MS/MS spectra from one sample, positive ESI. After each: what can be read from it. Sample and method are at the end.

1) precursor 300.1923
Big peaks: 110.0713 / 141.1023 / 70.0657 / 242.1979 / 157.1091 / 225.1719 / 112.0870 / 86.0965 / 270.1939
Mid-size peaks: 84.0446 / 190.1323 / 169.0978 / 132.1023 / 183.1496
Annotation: Likely formula C14H25N3O4 ([M+H]+, ion C14H26N3O4+). This scan alone may not settle the call. Elutes at 1.1 min.
Peaks:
- 70.0657: C4H8N+
- 84.0446: C4H6NO+
- 86.0965: C5H12N+
- 110.0713: C5H8N3+
- 112.0870: C5H10N3+
- 132.1023: C6H14NO2+
- 141.1023: C7H13N2O+
- 169.0978: C8H13N2O2+
- 183.1496: C10H19N2O+
- 190.1323: C11H16N3+
Chance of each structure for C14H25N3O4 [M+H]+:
- Ala-Ile-Pro, CCC(C)C(NC(=O)C(C)N)C(=O)N1CCCC1C(=O)O: 45%
- Ala-Leu-Pro, CC(C)CC(NC(=O)C(C)N)C(=O)N1CCCC1C(=O)O: 4%
- Leu-Ala-Pro, CC(C)CC(N)C(=O)NC(C)C(=O)N1CCCC1C(=O)O: 3%
- not listed: 48%

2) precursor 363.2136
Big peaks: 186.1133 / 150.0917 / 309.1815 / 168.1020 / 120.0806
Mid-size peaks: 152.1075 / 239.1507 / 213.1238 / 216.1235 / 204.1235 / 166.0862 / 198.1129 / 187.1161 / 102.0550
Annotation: Likely formula C16H30N2O7 ([M+H]+, ion C16H31N2O7+). Elutes at 1.1 min.
Peaks:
- 102.0550: C4H8NO2+
- 120.0806: C8H10N+
- 150.0917: C9H12NO+
- 152.1075: C9H14NO+
- 166.0862: C9H12NO2+
- 168.1020: C9H14NO2+
- 186.1133: C9H16NO3+
- 198.1129: C10H16NO3+
- 204.1235: C9H18NO4+
- 213.1238: C10H17N2O3+
- 216.1235: C10H18NO4+
- 309.1815: C16H25N2O4+ loss of 3 H2O

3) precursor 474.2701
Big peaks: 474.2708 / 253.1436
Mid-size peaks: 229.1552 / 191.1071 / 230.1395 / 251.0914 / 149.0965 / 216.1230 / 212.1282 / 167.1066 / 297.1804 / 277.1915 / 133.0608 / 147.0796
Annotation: Unassigned. Elutes at 1.1 min.

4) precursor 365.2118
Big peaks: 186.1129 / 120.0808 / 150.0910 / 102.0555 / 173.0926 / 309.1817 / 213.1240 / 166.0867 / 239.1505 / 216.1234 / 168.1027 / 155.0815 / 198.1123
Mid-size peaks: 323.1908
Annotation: Fragments with one fitting formula: 102.0555 C4H8NO2+. Elutes at 1.2 min.

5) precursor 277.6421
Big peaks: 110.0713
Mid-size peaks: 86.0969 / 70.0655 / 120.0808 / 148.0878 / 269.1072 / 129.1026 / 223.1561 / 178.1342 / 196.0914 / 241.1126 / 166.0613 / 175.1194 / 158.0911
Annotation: Fragments with one fitting formula: 70.0655 C4H8N+. Possible markers: 70.0655 (proline immonium). Elutes at 1.2 min.

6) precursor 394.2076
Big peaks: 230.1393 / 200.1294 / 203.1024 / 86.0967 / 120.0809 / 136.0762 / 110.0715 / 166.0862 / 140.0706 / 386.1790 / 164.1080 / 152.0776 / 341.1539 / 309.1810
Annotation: Fragments with one fitting formula: 86.0967 C5H12N+. Possible markers: 86.0967 (leucine or isoleucine immonium). Elutes at 1.2 min.

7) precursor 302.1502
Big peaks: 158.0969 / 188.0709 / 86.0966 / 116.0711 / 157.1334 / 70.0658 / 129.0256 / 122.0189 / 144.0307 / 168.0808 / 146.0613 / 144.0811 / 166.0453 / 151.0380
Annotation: Fragments with one fitting formula: 116.0711 C5H10NO2+, 86.0966 C5H12N+, 70.0658 C4H8N+. Possible markers: 86.0966 (leucine or isoleucine immonium), 70.0658 (proline immonium). Elutes at 1.3 min.

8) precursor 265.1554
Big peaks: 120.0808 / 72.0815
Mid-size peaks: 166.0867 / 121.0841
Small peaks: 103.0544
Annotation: Likely formula C14H20N2O3 ([M+H]+, ion C14H21N2O3+). Class: Carboxylic acids and derivatives. Elutes at 1.3 min.
Peaks:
- 72.0815: C4H10N+
- 103.0544: C8H7+
- 120.0808: C8H10N+
- 166.0867: C9H12NO2+ loss of C5H9NO
Chance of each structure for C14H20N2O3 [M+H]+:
- Valylphenylalanine, CC(C)C(N)C(=O)NC(Cc1ccccc1)C(=O)O: 10%
- not listed: 90%

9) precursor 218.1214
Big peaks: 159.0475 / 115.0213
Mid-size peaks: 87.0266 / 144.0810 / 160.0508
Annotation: Neutral losses: C3H9N to 159.0475. Tentative formulas, best first: C10H20NO2S+ (score 0.50, explains 67%). Elutes at 1.3 min.

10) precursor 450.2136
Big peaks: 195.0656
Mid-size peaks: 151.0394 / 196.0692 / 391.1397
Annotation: Likely formula C23H32NO8 ([M]+, ion C23H32NO8+). Class: Benzene and substituted derivatives. Elutes at 1.3 min.
Peaks:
- 151.0394: C8H7O3+
- 195.0656: C10H11O4+
- 391.1397: C20H23O8+ loss of C3H9N
Chance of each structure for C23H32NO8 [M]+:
- COc1cc(C(O)C(CO)Oc2ccc(C(=O)OCC[N+](C)(C)C)cc2OC)ccc1O (in silico): 20%
- not listed: 80%

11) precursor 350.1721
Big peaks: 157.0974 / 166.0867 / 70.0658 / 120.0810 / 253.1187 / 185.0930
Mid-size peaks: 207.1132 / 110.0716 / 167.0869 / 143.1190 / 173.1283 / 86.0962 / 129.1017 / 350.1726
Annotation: [M+H]+ of C17H23N3O5; a weak lead is Pro-Ser-Phe, O=C(O)C(Cc1ccccc1)NC(=O)C(CO)NC(=O)C1CCCN1 or something close to it. Elutes at 1.3 min.
Peaks:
- 70.0658: C4H8N+
- 86.0962: C5H12N+
- 110.0716: C5H8N3+
- 120.0810: C8H10N+
- 129.1017: C6H13N2O+
- 143.1190: C7H15N2O+
- 157.0974: C7H13N2O2+
- 166.0867: C9H12NO2+
- 167.0869: C13H11+
- 173.1283: C8H17N2O2+
- 185.0930: C8H13N2O3+
- 207.1132: C11H15N2O2+
- 253.1187: C12H17N2O4+ loss of C5H7NO
- 350.1726: precursor
Chance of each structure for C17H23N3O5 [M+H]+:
- Pro-Ser-Phe, O=C(O)C(Cc1ccccc1)NC(=O)C(CO)NC(=O)C1CCCN1: 66%
- not listed: 34%

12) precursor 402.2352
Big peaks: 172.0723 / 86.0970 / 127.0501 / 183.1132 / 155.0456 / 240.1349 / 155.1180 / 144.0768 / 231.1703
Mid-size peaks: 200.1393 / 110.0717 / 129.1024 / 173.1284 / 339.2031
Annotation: Fragments with one fitting formula: 86.0970 C5H12N+. Possible markers: 86.0970 (leucine or isoleucine immonium). Elutes at 1.4 min.

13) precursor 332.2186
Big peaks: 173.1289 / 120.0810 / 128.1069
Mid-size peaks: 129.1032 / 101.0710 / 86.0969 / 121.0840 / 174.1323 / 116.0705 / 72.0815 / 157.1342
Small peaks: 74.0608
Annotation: Likely formula C15H29N3O5 ([M+H]+, ion C15H30N3O5+). Class: Carboxylic acids and derivatives. Elutes at 1.4 min.
Peaks:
- 72.0815: C4H10N+
- 74.0608: C3H8NO+
- 86.0969: C5H12N+
- 101.0710: C4H9N2O+
- 116.0705: C5H10NO2+
- 120.0810: C8H10N+
- 128.1069: C7H14NO+
- 129.1032: C6H13N2O+
- 157.1342: C8H17N2O+
- 173.1289: C8H17N2O2+
Chance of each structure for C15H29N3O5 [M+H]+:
- Thr-Val-Ile, CCC(C)C(NC(=O)C(NC(=O)C(N)C(C)O)C(C)C)C(=O)O: 19%
- Thr-Val-Leu, CC(C)CC(NC(=O)C(NC(=O)C(N)C(C)O)C(C)C)C(=O)O: 17%
- not listed: 64%

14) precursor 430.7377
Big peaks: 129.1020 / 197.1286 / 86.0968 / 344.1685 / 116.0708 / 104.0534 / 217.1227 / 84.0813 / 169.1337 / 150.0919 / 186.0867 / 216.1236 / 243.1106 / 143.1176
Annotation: Fragments with one fitting formula: 116.0708 C5H10NO2+, 86.0968 C5H12N+, 84.0813 C5H10N+. Possible markers: 86.0968 (leucine or isoleucine immonium), 84.0813 (lysine or pipecolate immonium). Elutes at 1.4 min.

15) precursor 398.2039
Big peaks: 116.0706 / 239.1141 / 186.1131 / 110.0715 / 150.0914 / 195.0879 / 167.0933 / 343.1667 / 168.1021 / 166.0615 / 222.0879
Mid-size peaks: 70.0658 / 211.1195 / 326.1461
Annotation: Fragments with one fitting formula: 116.0706 C5H10NO2+, 70.0658 C4H8N+. Possible markers: 70.0658 (proline immonium). Elutes at 1.4 min.

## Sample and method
Source given for the study: food metagenome
Mass spectrometer: maXis
Preparation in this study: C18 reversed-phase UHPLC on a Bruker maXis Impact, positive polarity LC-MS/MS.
Material: dijon mustard
Method: maXis Impact C18 RP-UHPLC positive mode
Setting: food
Data set: GFOP CMI workshop test data
Tags: CMI workshop
MassIVE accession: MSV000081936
